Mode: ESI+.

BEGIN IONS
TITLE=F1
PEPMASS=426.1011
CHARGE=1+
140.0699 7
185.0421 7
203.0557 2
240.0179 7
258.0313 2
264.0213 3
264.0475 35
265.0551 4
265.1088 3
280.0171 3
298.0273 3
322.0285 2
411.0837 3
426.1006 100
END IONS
C16H21NNaO11+; most likely C16H21NO11 as [M+Na]+. No structure assigned. (p = 0.72). tR 105 s.
Assigned peaks: 140.0699 = C7H10NO2+; 185.0421 = C6H10NaO5+; 203.0557 = C8H11O6+; 264.0475 = C10H11NNaO6+; 265.0551 = C9H13O9+; 426.1006 = precursor

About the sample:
Sample origin: Zea mays
Acquired on: Q-Exactive
Preparation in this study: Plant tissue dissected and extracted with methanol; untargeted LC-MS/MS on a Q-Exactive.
Extract: methanol
Material: corn plant tissue
Treatment: untreated control
Project: Corn-Bacillus Interaction V
